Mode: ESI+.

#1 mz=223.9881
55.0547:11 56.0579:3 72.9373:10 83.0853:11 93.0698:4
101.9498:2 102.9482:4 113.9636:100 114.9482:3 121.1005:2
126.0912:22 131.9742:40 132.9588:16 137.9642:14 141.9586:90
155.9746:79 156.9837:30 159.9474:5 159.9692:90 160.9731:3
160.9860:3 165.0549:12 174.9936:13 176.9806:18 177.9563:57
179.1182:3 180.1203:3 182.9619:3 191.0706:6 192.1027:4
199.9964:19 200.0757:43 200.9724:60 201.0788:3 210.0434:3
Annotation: Likely inorganic or metal-containing ion. (p = 0.80). Observed at 3.1 min.

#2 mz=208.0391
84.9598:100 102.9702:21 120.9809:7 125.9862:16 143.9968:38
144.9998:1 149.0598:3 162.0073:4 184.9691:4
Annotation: Probably not a sample metabolite as such: calcium adduct ion, CaC7H10N3O2+. (p = 0.80). Observed at 3.2 min.

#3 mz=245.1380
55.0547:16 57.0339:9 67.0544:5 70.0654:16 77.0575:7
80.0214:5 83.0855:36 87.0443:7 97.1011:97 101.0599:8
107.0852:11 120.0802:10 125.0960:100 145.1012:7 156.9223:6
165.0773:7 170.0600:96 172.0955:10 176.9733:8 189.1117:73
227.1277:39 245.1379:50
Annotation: Mass differences fit H2O to 227.1277, C6H10O5 to 83.0855. By mass alone: 125.0960 C8H13O+, 120.0802 C8H10N+, 107.0852 C8H11+, 101.0599 C5H9O2+, 97.1011 C7H13+, 87.0443 C4H7O2+, 83.0855 C6H11+, 70.0654 C4H8N+, 67.0544 C5H7+, 57.0339 C3H5O+, 55.0547 C4H7+. Observed at 3.1 min.

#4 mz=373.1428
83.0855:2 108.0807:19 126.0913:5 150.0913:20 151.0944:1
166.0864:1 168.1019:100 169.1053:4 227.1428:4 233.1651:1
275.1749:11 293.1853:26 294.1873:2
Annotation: Mass differences fit SO3 to 293.1853. Candidate ion formulas, none certain: C16H25N2O6S+ (84% of fragment height). Top candidate: [M+H]+ of C16H24N2O6S. If C16H25N2O6S+: main product ions: 293.1853 C16H25N2O3+, 275.1749 C16H23N2O2+, 168.1019 C9H14NO2+, 150.0913 C9H12NO+, 126.0913 C7H12NO+, 108.0807 C7H10N+. Observed at 3.2 min.

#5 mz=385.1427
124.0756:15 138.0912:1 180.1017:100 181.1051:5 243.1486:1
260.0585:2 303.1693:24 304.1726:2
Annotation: Candidate ion formulas, none certain: C17H25N2O6S+ (95% of fragment height). Top candidate: [M+H]+ of C17H24N2O6S. If C17H25N2O6S+: fragments: 303.1693 C17H23N2O3+, 180.1017 C10H14NO2+, 124.0756 C7H10NO+. Observed at 3.2 min.

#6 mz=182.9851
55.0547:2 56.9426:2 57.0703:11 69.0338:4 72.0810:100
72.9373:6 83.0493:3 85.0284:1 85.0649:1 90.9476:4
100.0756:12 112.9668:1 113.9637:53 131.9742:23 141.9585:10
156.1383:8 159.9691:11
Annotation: Probably not a sample metabolite as such: iron adduct ion, FeC5H7N2O2+. (p = 0.82). Observed at 3.3 min.

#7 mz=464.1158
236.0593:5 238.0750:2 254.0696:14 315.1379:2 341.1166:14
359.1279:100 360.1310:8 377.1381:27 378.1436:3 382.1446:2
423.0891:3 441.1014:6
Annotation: Candidate ion formulas, none certain: C25H22NO6S+ (82% of fragment height). Observed at 3.2 min.

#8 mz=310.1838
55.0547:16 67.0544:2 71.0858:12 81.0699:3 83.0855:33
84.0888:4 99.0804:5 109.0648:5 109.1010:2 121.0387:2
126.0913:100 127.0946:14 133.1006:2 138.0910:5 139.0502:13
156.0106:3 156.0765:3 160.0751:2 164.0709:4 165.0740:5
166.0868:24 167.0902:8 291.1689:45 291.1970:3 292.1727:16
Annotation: By mass alone: 166.0868 C9H12NO2+, 126.0913 C7H12NO+, 83.0855 C6H11+, 71.0858 C5H11+, 55.0547 C4H7+. Observed at 3.1 min.

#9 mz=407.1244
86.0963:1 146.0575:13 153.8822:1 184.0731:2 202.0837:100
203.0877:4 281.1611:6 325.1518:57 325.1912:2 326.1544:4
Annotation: Candidate ion formulas, none certain: C17H24N2NaO6S+ (80% of fragment height). Observed at 3.2 min.

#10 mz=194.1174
58.0655:17[C3H8N+] 89.0593:1 107.0492:3[C7H7O+ (loss of C4H9NO)] 109.9585:2 111.9681:3
112.9668:2 135.0440:59[C8H7O2+ (loss of C3H9N)] 136.0473:3 138.0661:1 141.9700:1
142.9786:1 149.0595:1 170.9732:1 194.1175:100[C11H16NO2+ (precursor)]
Annotation: Tentatively (4-carboxyphenyl)methyl-trimethylazanium, C[N+](C)(C)Cc1ccc(C(=O)O)cc1 (C11H16NO2, [M]+). (p = 0.58). Observed at 3.2 min.
Possible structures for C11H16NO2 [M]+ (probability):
- (4-carboxyphenyl)methyl-trimethylazanium, C[N+](C)(C)Cc1ccc(C(=O)O)cc1, p=0.58
- (3-carboxyphenyl)methyl-trimethylazanium, C[N+](C)(C)Cc1cccc(C(=O)O)c1, p=0.06
- something else, p=0.36

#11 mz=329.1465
56.9409:2 92.8818:2 93.0697:2[C7H9+] 96.9472:2 132.0419:3[C6H7NNaO+]
145.1015:3[C11H13+] 147.1164:3[C11H15+] 183.1180:2 191.0553:12[C8H10NNaO3+•] 254.2005:4
264.8702:2 266.1985:4 311.2013:3 329.1466:100[C16H22N2NaO4+ (precursor)]
Annotation: Ion formula probably C16H22N2NaO4+. This ion alone may not settle the call. (p = 0.69). Observed at 3.1 min.

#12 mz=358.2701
70.0657:2 83.0855:4 86.0965:100[C5H12N+] 110.0599:2 116.1153:2
126.0911:15[C7H12NO+] 132.1017:2 176.0636:2 181.8501:2 199.1806:51[C11H23N2O+]
227.1748:15[C12H23N2O2+] 245.1844:7
Annotation: Ion C18H36N3O4+, likely [M+H]+ of C18H35N3O4; structure open. (p = 0.98). Observed at 3.3 min.
Possible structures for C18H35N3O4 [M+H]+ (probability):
- Leu-leu-leu, CC(C)CC(N)C(=O)NC(CC(C)C)C(=O)NC(CC(C)C)C(=O)O, p=0.15
- Ile-Ile-Ile, CCC(C)C(N)C(=O)NC(C(=O)NC(C(=O)O)C(C)CC)C(C)CC, p=0.04
- something else, p=0.81

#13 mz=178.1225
55.9348:2 58.0656:19[C3H8N+ dimethyliminium] 84.9599:1 88.0210:3 88.9681:2
91.0541:12[C7H7+ (loss of C4H9NO)] 105.0697:1 108.1436:1 119.0492:50[C8H7O+ (*CC(=O)c1ccccc1)] 120.0529:1
128.9504:8 131.0685:1 131.9744:6 135.9452:2 138.8176:1
141.9591:2 146.9615:5 147.0444:2 149.9846:2 154.8040:1
155.9747:7 161.0594:2 178.1227:100[C11H16NO+ (precursor)]
Annotation: [M]+ of C11H16NO, probably trimethyl(phenacyl)azanium, C[N+](C)(C)CC(=O)c1ccccc1. (p = 0.74). Observed at 3.1 min.
Possible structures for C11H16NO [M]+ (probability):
- trimethyl(phenacyl)azanium, C[N+](C)(C)CC(=O)c1ccccc1, p=0.74
- something else, p=0.26

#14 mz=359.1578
55.0547:3[C4H7+] 83.0858:3[C6H11+] 86.0963:42[C5H12N+] 89.0594:8 95.0856:3[C7H11+]
121.0161:2 126.0913:15[C7H12NO+] 133.0860:3 199.1799:14 204.0629:31[C9H11NNaO3+]
206.0423:10[C8H9NNaO4+] 227.1757:4 241.0940:3[C12H14N2NaO2+] 298.9343:3 340.1732:4
359.1573:100[C17H24N2NaO5+ (precursor)]
Annotation: Ion formula probably C17H24N2NaO5+. (p = 0.66). Observed at 3.2 min.

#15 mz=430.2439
70.0652:2 81.0700:5[C6H9+] 84.0807:10[C5H10N+ tetrahydropyridinium (piperidine type)] 86.0963:4[C5H12N+] 95.0857:2
99.0438:4 102.0914:4[C5H12NO+] 115.0386:10[C5H7O3+ (*C(=O)CCC(=O)OC)] 123.1168:25[C9H15+] 152.0791:2
159.0652:28[C7H11O4+ (*CCOC(=O)CCC(=O)OC)] 216.1230:100[C10H18NO4+] 217.1267:4 223.1086:5 397.1702:2
408.3397:2 430.2428:29[C21H36NO8+ (precursor)]
Annotation: [M+H]+ of C21H35NO8, probably COC(=O)CCC(=O)OCCN1C(C)(C)CC(OC(=O)CCC(=O)OC)CC1(C)C. Class: Carboxylic acids and derivatives. (p = 0.77). Observed at 3.1 min.
Possible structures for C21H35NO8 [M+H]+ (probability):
- COC(=O)CCC(=O)OCCN1C(C)(C)CC(OC(=O)CCC(=O)OC)CC1(C)C, p=0.77
- something else, p=0.23

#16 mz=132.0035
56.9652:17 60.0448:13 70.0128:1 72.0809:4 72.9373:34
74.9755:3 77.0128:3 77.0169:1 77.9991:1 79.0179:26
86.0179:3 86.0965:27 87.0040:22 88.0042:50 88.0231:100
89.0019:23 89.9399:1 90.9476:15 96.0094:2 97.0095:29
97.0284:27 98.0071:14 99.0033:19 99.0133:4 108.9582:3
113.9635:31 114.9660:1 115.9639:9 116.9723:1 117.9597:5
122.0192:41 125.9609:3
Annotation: Unknown. Observed at 3.2 min.

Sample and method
Sample origin: Mus musculus
Acquired on: Q Exactive
Preparation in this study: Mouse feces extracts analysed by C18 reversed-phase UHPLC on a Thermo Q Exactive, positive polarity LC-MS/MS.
Material: feces
Medium: high-fat diet
Genotype: Fpr1 knockout
Project: SEED - Fpr1
Keywords: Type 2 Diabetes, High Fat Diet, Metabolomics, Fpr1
